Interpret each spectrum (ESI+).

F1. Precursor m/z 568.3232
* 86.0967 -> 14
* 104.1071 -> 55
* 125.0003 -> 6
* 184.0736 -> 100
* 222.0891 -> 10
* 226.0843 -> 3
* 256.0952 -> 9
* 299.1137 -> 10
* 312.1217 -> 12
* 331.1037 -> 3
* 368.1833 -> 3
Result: A weak lead: PC 18:1;O2, C26H50NO10P, [M+H]+. This scan alone may not settle the call. tR 5.2 min.
Fragment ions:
86.0967 C5H12N+
104.1071 C5H14NO+
125.0003 C2H6O4P+
184.0736 C5H15NO4P+
222.0891 C8H17NO4P+
256.0952 C8H19NO6P+
299.1137 C14H19O7+

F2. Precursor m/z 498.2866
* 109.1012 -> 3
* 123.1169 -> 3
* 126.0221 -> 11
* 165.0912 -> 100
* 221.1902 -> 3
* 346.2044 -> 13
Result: C26H44NO6S+; most likely C26H43NO6S as [M+H]+. No structure assigned. Likely class: Prenol lipids. tR 5.3 min.
Ranked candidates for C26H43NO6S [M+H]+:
Cc1c(C)c2c(c(C)c1O)CCC(C)(CCCC(C)CCCC(C)C(=O)NCCS(=O)(=O)O)O2 (in silico) 0.16
other 0.84
Fragment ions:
126.0221 C2H8NO3S+
165.0912 C10H13O2+
346.2044 C17H32NO4S+

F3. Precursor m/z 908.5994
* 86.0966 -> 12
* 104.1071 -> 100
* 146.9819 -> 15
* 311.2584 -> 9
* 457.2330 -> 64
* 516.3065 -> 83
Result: By mass alone: 104.1071 C5H14NO+, 86.0966 C5H12N+. Formula: undetermined. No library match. tR 5.3 min.

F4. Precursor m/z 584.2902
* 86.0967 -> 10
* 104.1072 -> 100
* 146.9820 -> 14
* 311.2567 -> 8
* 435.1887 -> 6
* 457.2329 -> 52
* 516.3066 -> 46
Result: By mass alone: 104.1072 C5H14NO+, 86.0967 C5H12N+. Formula: undetermined. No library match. tR 5.3 min.

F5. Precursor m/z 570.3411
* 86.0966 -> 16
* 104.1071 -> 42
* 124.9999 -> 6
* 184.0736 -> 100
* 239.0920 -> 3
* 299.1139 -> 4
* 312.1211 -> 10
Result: Candidate ion formulas, none certain: C26H53NO10P+ 0.60; C31H49NNaO7+ 0.28. Assuming C26H53NO10P+: main product ions: 312.1211 C11H23NO7P+, 299.1139 C14H19O7+, 184.0736 C5H15NO4P+, 124.9999 C2H6O4P+, 104.1071 C5H14NO+, 86.0966 C5H12N+. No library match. tR 5.4 min.

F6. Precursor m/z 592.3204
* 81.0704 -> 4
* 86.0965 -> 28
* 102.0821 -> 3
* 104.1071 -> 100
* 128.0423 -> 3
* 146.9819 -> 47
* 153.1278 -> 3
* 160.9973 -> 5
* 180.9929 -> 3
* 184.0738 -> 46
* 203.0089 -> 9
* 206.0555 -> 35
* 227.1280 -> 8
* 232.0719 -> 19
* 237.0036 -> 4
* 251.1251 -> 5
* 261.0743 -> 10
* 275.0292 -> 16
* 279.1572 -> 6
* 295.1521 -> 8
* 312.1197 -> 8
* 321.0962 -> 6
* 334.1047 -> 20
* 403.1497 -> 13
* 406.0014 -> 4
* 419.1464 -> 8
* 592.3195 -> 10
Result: By mass alone: 104.1071 C5H14NO+, 86.0965 C5H12N+. Formula: undetermined. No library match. tR 5.4 min.

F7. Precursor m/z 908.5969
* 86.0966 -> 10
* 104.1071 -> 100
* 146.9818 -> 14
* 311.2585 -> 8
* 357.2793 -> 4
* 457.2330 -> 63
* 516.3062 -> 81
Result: By mass alone: 104.1071 C5H14NO+, 86.0966 C5H12N+. Formula: undetermined. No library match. tR 5.4 min.

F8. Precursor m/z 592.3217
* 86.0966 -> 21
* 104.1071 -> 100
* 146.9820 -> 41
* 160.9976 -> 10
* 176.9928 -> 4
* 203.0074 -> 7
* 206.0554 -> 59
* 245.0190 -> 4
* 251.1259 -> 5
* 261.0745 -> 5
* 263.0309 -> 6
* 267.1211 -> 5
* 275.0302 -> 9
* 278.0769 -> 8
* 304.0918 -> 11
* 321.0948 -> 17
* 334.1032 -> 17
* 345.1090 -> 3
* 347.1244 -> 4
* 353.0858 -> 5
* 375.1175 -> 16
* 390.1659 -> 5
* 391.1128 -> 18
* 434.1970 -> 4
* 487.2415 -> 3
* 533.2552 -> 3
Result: By mass alone: 104.1071 C5H14NO+, 86.0966 C5H12N+. Candidate ion formulas, none certain: C26H52NNaO10P+ 0.12. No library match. tR 5.6 min.

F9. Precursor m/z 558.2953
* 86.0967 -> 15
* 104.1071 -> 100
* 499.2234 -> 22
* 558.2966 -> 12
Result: A weak lead: LPC 18:2, C26H50NO7P, [M+K]+. tR 5.6 min.
Fragment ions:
86.0967 C5H12N+
104.1071 C5H14NO+
499.2234 C23H41KO7P+ (C3H9N lost)
558.2966 C26H50KNO7P+ precursor

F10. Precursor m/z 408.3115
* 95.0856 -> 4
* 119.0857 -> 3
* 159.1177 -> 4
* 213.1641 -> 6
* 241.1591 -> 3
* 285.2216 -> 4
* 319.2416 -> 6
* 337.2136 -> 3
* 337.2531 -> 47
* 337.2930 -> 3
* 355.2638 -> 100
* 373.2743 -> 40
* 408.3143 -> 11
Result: Likely 7alpha-hydroxy-3-oxo-5beta-cholan-24-oate, CC(CCC(=O)O)C1CCC2C3C(O)CC4CC(=O)CCC4(C)C3CCC12C or a close isomer (C24H38O4, [M+NH4]+). tR 5.6 min.
Ranked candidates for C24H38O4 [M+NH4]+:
12alpha-hydroxy-3-oxo-5beta-cholan-24-oate, CC(CCC(=O)O)C1CCC2C3CCC4CC(=O)CCC4(C)C3CC(O)C12C 0.28
7alpha-hydroxy-3-oxo-5beta-cholan-24-oate, CC(CCC(=O)O)C1CCC2C3C(O)CC4CC(=O)CCC4(C)C3CCC12C 0.21
CC(CCC(=O)O)C1CCC2C3CC(=O)C4CC(O)CCC4(C)C3CCC12C 0.03
other 0.48
Fragment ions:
159.1177 C12H15+
213.1641 C16H21+
319.2416 C24H31+ (H11NO4 lost)
337.2531 C24H33O+ (H9NO3 lost)
355.2638 C24H35O2+ (2 H2O + NH3 lost)
373.2743 C24H37O3+ (H2O + NH3 lost)
408.3143 C24H42NO4+ precursor

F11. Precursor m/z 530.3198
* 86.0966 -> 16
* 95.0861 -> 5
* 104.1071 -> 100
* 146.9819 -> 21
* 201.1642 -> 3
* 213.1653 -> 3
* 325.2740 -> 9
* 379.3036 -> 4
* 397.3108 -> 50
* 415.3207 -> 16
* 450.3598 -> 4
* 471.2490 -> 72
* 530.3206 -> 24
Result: A weak lead: LPC 17:1, C25H50NO7P, [M+Na]+. This scan alone may not settle the call. tR 5.7 min.
Fragment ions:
86.0966 C5H12N+
95.0861 C7H11+
104.1071 C5H14NO+
146.9819 C2H5NaO4P+
325.2740 C20H37O3+
471.2490 C22H41NaO7P+ (C3H9N lost)
530.3206 C25H50NNaO7P+ precursor

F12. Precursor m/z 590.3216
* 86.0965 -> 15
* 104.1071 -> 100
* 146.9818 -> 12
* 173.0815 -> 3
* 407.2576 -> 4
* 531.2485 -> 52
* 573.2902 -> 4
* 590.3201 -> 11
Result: A weak lead: LPC 22:6, C30H50NO7P, [M+Na]+. tR 5.7 min.
Fragment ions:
86.0965 C5H12N+
104.1071 C5H14NO+
146.9818 C2H5NaO4P+
531.2485 C27H41NaO7P+ (C3H9N lost)
590.3201 C30H50NNaO7P+ precursor

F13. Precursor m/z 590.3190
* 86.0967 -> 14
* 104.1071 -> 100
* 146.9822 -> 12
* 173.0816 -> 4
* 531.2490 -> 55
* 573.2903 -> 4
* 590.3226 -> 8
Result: A weak lead: LPC 22:6, C30H50NO7P, [M+Na]+. tR 5.8 min.
Fragment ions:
86.0967 C5H12N+
104.1071 C5H14NO+
146.9822 C2H5NaO4P+
173.0816 C8H13O4+
531.2490 C27H41NaO7P+ (C3H9N lost)
590.3226 C30H50NNaO7P+ precursor

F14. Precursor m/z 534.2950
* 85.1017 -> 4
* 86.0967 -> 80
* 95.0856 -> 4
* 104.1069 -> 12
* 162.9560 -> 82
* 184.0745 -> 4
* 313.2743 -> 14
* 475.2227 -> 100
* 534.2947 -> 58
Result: C24H50KNO7P+; most likely C24H50NO7P as [M+K]+. No structure assigned. Likely class: Glycerophospholipids. tR 5.8 min.
Fragment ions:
86.0967 C5H12N+
104.1069 C5H14NO+
162.9560 C2H5KO4P+
313.2743 C19H37O3+
475.2227 C21H41KO7P+ (C3H9N lost)
534.2947 C24H50KNO7P+ precursor

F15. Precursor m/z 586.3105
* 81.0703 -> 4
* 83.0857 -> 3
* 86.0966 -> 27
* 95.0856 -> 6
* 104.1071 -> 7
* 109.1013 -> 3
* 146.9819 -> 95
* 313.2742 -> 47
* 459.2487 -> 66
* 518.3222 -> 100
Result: By mass alone: 104.1071 C5H14NO+, 95.0856 C7H11+, 86.0966 C5H12N+. Formula: undetermined. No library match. tR 5.8 min.

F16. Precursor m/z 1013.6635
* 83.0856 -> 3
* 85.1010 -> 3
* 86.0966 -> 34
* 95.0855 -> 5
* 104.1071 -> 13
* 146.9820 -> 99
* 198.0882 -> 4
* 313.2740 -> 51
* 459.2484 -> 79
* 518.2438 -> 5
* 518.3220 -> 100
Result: By mass alone: 104.1071 C5H14NO+, 95.0855 C7H11+, 86.0966 C5H12N+. Formula: undetermined. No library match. tR 5.8 min.

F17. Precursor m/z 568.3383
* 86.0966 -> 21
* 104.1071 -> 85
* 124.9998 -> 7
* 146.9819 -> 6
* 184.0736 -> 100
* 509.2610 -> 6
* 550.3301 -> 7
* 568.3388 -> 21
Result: A weak lead: LPC 22:6, C30H50NO7P, [M+H]+. tR 5.8 min.
Fragment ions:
86.0966 C5H12N+
104.1071 C5H14NO+
124.9998 C2H6O4P+
184.0736 C5H15NO4P+
550.3301 C30H49NO6P+ (H2O lost)
568.3388 C30H51NO7P+ precursor

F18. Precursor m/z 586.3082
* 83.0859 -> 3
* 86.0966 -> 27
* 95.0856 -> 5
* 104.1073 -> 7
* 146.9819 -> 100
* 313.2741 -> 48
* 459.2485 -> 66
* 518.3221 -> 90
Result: By mass alone: 104.1073 C5H14NO+, 86.0966 C5H12N+. Formula: undetermined. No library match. tR 5.8 min.

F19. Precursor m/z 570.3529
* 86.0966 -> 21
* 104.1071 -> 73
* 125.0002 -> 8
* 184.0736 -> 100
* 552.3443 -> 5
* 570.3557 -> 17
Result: Composition C30H53NO7P+; not identified further. tR 5.8 min.
Fragment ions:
86.0966 C5H12N+
104.1071 C5H14NO+
125.0002 C2H6O4P+
184.0736 C5H15NO4P+
552.3443 C30H51NO6P+ (H2O lost)
570.3557 C30H53NO7P+ precursor

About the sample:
Sample origin: Mus musculus
Acquired on: Q Exactive
Study design: Fecal metabolomics of mice in four groups combining bile salt hydrolase status (BSH+ or BSH-) with air or intermittent hypoxia exposure. The study asks how hypoxia and bile salt hydrolase activity change the fecal bile acid and metabolite profile.
Sample: material: feces
Title: IHCair BSH mouse fecal QE
